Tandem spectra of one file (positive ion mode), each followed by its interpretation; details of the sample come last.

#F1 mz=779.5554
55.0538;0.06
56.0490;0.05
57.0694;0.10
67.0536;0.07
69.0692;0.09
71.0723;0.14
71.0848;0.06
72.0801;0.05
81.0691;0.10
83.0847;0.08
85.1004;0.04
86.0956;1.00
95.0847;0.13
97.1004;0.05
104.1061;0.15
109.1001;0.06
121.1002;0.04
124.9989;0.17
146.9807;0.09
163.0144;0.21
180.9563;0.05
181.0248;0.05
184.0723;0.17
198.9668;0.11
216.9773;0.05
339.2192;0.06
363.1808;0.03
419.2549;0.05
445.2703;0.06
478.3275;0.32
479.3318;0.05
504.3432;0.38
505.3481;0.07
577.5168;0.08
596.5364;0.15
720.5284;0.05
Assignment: Low-mass fragments fit 109.1001 C8H13+, 104.1061 C5H14NO+, 95.0847 C7H11+, 86.0956 C5H12N+, 83.0847 C6H11+, 81.0691 C6H9+, 72.0801 C4H10N+, 71.0848 C5H11+, 69.0692 C5H9+, 67.0536 C5H7+, 57.0694 C4H9+, 55.0538 C4H7+. Eluted at 15.0 min.

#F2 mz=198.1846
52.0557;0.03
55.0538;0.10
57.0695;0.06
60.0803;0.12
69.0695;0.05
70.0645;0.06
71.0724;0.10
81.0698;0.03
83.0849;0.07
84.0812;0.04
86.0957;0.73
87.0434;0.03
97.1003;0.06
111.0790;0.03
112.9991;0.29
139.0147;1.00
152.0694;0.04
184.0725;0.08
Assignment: Ion formula C12H24NO+; adduct and structure open. This scan alone may not settle the call. Eluted at 15.0 min.

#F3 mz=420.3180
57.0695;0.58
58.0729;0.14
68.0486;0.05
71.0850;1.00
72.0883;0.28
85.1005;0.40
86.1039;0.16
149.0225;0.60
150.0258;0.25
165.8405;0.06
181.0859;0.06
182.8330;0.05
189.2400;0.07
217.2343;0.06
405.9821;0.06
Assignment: [M+H]+ of C26H42O4; a weak lead is Diisononyl phthalate, CC(C)CCCCCCOC(=O)c1ccccc1C(=O)OCCCCCCC(C)C or something close to it. Class: Benzene and substituted derivatives. The selected precursor is its M+1 isotope peak. Eluted at 15.0 min.

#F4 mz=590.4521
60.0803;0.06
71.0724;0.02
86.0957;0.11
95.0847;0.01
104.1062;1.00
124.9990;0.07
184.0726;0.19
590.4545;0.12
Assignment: Tentatively the lipid LPC O-24:2 (C32H64NO6P, [M+H]+). Eluted at 15.0 min.
Peak assignments: 60.0803 = C3H10N+; 86.0957 = C5H12N+; 104.1062 = C5H14NO+; 124.9990 = C2H6O4P+; 184.0726 = C5H15NO4P+; 590.4545 = C32H65NO6P+ (precursor)

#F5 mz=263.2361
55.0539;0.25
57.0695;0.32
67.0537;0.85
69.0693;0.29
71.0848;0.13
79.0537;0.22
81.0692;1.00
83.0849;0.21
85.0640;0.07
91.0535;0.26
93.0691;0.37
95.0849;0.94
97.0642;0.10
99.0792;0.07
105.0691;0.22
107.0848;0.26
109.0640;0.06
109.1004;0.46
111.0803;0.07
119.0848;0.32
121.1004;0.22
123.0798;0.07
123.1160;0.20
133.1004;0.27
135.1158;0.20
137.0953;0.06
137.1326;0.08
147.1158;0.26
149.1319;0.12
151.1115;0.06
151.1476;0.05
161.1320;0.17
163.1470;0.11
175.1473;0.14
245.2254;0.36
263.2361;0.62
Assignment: Ion formula C18H31O+; adduct and structure open. Class: Fatty Acyls. Eluted at 15.1 min.
Peak assignments: 55.0539 = C4H7+; 57.0695 = C4H9+; 67.0537 = C5H7+; 69.0693 = C5H9+; 71.0848 = C5H11+; 79.0537 = C6H7+; 81.0692 = C6H9+; 83.0849 = C6H11+; 85.0640 = C5H9O+; 91.0535 = C7H7+; 93.0691 = C7H9+; 95.0849 = C7H11+; 97.0642 = C6H9O+; 99.0792 = C6H11O+; 105.0691 = C8H9+; 107.0848 = C8H11+; 109.0640 = C7H9O+; 109.1004 = C8H13+; 111.0803 = C7H11O+; 119.0848 = C9H11+; 121.1004 = C9H13+; 123.0798 = C8H11O+; 123.1160 = C9H15+; 133.1004 = C10H13+; 135.1158 = C10H15+; 137.0953 = C9H13O+; 137.1326 = C10H17+; 147.1158 = C11H15+; 149.1319 = C11H17+; 151.1115 = C10H15O+; 151.1476 = C11H19+; 161.1320 = C12H17+; 163.1470 = C12H19+; 175.1473 = C13H19+ (loss of C5H12O); 245.2254 = C18H29+ (loss of H2O); 263.2361 = C18H31O+ (precursor)

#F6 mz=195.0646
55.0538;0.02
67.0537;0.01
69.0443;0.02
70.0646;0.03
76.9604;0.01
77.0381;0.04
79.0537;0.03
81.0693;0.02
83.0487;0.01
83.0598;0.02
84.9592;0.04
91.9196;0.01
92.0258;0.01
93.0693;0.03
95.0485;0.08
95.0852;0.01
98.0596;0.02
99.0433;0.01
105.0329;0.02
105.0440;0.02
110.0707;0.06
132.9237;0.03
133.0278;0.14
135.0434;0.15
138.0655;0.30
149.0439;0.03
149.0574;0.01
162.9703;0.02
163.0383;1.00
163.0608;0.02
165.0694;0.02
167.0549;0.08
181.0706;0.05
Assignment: [M+H]+ of C10H10O4; best candidate, uncertain: Dimethyl phthalate, COC(=O)c1ccccc1C(=O)OC. Class: Benzene and substituted derivatives. Eluted at 15.1 min.
Peak assignments: 77.0381 = C6H5+; 95.0485 = C6H7O+; 133.0278 = C8H5O2+ (loss of C2H6O2); 135.0434 = C8H7O2+ (loss of C2H4O2); 163.0383 = C9H7O3+ (loss of CH4O)
Chance of each structure for C10H10O4 [M+H]+: Dimethyl phthalate, COC(=O)c1ccccc1C(=O)OC 0.56; 3,3-dimethoxy-2-benzofuran-1-one, COC1(OC)OC(=O)c2ccccc21 0.03; something else 0.41

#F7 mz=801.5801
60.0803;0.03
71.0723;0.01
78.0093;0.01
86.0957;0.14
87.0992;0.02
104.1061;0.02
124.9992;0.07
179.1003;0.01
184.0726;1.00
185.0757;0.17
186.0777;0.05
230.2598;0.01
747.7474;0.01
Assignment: Best ion formula, uncertain: C44H83NO9P+. Class: Glycerophospholipids. The selected precursor is its M+1 isotope peak. Eluted at 15.1 min.

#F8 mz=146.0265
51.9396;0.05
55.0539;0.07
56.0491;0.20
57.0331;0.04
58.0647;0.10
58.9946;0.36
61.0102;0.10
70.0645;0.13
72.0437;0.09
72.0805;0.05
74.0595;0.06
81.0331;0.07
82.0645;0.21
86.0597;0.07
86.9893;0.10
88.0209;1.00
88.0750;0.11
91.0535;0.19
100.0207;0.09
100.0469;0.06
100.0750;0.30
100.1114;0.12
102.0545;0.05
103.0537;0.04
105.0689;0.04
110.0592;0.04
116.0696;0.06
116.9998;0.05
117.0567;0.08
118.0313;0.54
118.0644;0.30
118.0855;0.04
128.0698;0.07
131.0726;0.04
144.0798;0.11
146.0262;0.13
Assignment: C5H8NO2S+; most likely C5H7NO2S as [M+H]+. No structure assigned. Eluted at 15.1 min.
Peak assignments: 55.0539 = C4H7+ (loss of CHNO2S); 56.0491 = C3H6N+ (loss of C2H2O2S); 58.0647 = C3H8N+ (loss of C2O2S); 58.9946 = C2H3S+ (loss of C3H5NO2); 61.0102 = C2H5S+ (loss of C3H3NO2); 70.0645 = C4H8N+ (loss of CO2S); 72.0437 = C3H6NO+ (loss of C2H2OS); 74.0595 = C3H8NO+ (loss of C2OS); 81.0331 = C5H5O+ (loss of H3NOS); 82.0645 = C5H8N+ (loss of O2S); 86.0597 = C4H8NO+ (loss of COS); 86.9893 = C3H3OS+ (loss of C2H5NO); 88.0209 = C3H6NS+ (loss of C2H2O2); 100.0207 = C4H6NS+ (loss of CH2O2); 102.0545 = C4H8NO2+ (loss of CS); 116.9998 = C4H5O2S+ (loss of CH3N); 118.0313 = C4H8NOS+ (loss of CO); 146.0262 = C5H8NO2S+ (precursor)
Chance of each structure for C5H7NO2S [M+H]+: 2-oxo-2-(1,3-thiazolidin-4-yl)acetaldehyde, O=CC(=O)C1CSCN1 0.06; 2-oxo-2-(1,3-thiazolidin-5-yl)acetaldehyde, O=CC(=O)C1CNCS1 0.06; something else 0.88

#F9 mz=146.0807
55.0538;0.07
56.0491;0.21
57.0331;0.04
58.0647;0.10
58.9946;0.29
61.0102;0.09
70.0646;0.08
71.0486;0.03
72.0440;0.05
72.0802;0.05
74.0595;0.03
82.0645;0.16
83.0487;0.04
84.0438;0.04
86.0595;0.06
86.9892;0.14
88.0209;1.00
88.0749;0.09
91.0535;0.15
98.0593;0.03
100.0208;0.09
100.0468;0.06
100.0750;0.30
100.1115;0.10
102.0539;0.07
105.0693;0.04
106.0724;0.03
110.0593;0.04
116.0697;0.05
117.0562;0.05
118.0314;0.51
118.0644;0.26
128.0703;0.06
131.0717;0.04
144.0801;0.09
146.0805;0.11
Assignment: Best ion formula, uncertain: C6H12NO3+. Some main peaks are unassigned, so the spectrum may be mixed. Eluted at 15.1 min.

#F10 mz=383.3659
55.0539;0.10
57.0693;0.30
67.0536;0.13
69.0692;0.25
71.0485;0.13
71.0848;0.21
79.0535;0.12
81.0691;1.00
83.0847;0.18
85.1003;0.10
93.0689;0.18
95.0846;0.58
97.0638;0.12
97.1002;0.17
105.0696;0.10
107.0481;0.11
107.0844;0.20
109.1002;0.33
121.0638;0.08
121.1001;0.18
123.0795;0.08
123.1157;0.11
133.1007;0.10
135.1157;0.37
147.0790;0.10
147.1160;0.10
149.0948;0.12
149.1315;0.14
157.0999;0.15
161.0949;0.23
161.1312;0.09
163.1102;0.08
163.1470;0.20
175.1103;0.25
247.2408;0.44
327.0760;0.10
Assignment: Best ion formula, uncertain: C28H47+. Eluted at 15.1 min.
Peak assignments: 55.0539 = C4H7+; 57.0693 = C4H9+; 67.0536 = C5H7+; 69.0692 = C5H9+; 71.0848 = C5H11+; 79.0535 = C6H7+; 81.0691 = C6H9+; 83.0847 = C6H11+; 85.1003 = C6H13+; 93.0689 = C7H9+; 95.0846 = C7H11+; 97.1002 = C7H13+; 105.0696 = C8H9+; 107.0844 = C8H11+; 109.1002 = C8H13+; 121.1001 = C9H13+; 123.1157 = C9H15+; 133.1007 = C10H13+; 135.1157 = C10H15+; 147.1160 = C11H15+; 149.1315 = C11H17+; 157.0999 = C12H13+; 161.1312 = C12H17+; 163.1470 = C12H19+; 247.2408 = C18H31+
Chance of each structure: Campesterol, CC(C)C(C)CCC(C)C1CCC2C3CC=C4CC(O)CCC4(C)C3CCC12C as [M+H-H2O]+ 0.30; CC(C)=CCCC(C)C1CCC2C3CC(C)C45CC4CCC5(C)C3CCC12C as [M+H]+ 0.09; CC(CCCC(C)C)=C1CCC2C3CC=C4CC(C)CCC4(C)C3CCC12C as [M+H]+ 0.05; something else 0.56

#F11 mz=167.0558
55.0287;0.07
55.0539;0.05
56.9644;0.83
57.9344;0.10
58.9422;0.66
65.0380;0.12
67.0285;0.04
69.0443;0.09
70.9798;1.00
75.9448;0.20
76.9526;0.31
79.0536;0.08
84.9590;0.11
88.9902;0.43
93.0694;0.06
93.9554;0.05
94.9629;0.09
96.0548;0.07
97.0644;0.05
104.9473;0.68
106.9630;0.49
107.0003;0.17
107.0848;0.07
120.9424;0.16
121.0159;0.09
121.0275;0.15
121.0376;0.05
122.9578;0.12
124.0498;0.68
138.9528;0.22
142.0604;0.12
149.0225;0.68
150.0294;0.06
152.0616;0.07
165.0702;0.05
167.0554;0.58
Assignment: C6H7N4O2+; most likely C6H6N4O2 as [M+H]+. No structure assigned. Some main peaks are unassigned, so the spectrum may be mixed. Eluted at 15.1 min.

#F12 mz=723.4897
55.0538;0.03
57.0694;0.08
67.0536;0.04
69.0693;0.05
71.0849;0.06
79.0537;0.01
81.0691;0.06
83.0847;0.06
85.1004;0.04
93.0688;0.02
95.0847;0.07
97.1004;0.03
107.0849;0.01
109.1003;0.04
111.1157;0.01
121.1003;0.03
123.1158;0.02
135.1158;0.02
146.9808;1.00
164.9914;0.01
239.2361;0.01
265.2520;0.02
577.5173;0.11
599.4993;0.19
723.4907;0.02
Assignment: Best ion formula, uncertain: C39H73NaO8P+. This ion alone may not settle the call. Eluted at 15.1 min.
Peak assignments: 57.0694 = C4H9+; 67.0536 = C5H7+; 69.0693 = C5H9+; 71.0849 = C5H11+; 81.0691 = C6H9+; 83.0847 = C6H11+; 95.0847 = C7H11+; 109.1003 = C8H13+; 146.9808 = C2H5NaO4P+; 723.4907 = C39H73NaO8P+ (precursor)

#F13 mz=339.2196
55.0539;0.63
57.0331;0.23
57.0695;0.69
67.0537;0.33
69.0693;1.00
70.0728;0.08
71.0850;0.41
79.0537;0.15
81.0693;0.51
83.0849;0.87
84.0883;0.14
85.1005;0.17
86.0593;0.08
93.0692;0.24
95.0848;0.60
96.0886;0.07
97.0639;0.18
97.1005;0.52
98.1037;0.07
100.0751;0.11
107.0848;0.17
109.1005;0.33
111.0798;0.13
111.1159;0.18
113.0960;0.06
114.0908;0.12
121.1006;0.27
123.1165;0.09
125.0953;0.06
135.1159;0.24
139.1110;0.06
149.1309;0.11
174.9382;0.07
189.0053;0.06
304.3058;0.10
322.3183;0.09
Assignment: Low-mass fragments fit 139.1110 C9H15O+, 135.1159 C10H15+, 125.0953 C8H13O+, 123.1165 C9H15+, 121.1006 C9H13+, 114.0908 C6H12NO+, 111.1159 C8H15+, 111.0798 C7H11O+, 109.1005 C8H13+, 107.0848 C8H11+, 100.0751 C5H10NO+, 97.1005 C7H13+, 97.0639 C6H9O+, 95.0848 C7H11+, 93.0692 C7H9+, 86.0593 C4H8NO+, 85.1005 C6H13+, 83.0849 C6H11+, 81.0693 C6H9+, 79.0537 C6H7+, 71.0850 C5H11+, 69.0693 C5H9+, 67.0537 C5H7+, 57.0695 C4H9+, 57.0331 C3H5O+, 55.0539 C4H7+. Eluted at 15.2 min.

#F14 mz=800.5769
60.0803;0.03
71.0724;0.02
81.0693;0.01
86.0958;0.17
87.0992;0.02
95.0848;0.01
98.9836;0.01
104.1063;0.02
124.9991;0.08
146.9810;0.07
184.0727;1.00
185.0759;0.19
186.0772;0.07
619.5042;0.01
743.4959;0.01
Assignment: Best ion formula, uncertain: C44H83NO9P+. Class: Glycerophospholipids. Eluted at 15.2 min.
Peak assignments: 86.0958 = C5H12N+; 124.9991 = C2H6O4P+; 184.0727 = C5H15NO4P+

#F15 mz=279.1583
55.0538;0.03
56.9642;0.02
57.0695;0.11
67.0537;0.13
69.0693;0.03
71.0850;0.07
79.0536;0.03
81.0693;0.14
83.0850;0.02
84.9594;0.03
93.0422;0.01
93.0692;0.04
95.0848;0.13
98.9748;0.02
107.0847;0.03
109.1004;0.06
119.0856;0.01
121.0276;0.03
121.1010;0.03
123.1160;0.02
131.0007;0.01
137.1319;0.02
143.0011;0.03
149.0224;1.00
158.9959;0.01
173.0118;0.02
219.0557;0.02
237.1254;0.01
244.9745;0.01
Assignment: C16H23O4+; most likely C16H22O4 as [M+H]+. No structure assigned. Class: Benzene and substituted derivatives. Eluted at 15.2 min.
Peak assignments: 57.0695 = C4H9+; 67.0537 = C5H7+; 71.0850 = C5H11+; 81.0693 = C6H9+; 93.0692 = C7H9+; 95.0848 = C7H11+; 109.1004 = C8H13+; 149.0224 = C8H5O3+
Chance of each structure for C16H22O4 [M+H]+: Dibutyl phthalate, CCCCOC(=O)c1ccccc1C(=O)OCCCC 0.30; Diisobutyl phthalate, CC(C)COC(=O)c1ccccc1C(=O)OCC(C)C 0.08; something else 0.62

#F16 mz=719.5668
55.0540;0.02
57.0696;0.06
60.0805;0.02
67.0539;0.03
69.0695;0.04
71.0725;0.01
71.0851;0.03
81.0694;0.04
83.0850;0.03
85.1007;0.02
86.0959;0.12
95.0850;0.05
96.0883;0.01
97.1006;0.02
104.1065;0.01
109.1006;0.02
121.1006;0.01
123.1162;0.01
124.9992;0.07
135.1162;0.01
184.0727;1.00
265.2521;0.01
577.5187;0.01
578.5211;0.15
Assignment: C39H80N2O7P+; most likely C39H79N2O7P as [M+H]+. No structure assigned. Eluted at 15.2 min.
Peak assignments: 57.0696 = C4H9+; 86.0959 = C5H12N+; 95.0850 = C7H11+; 124.9992 = C2H6O4P+; 184.0727 = C5H15NO4P+

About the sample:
Sample origin: Homo sapiens
Mass spectrometer: Orbitrap Fusion Lumos
Extract: cold ethanol protein precipitation
Material: plasma (NIST RM 8231 suite)
Group: suite 3 material C
Method: C18 HSS T3, positive mode
Project: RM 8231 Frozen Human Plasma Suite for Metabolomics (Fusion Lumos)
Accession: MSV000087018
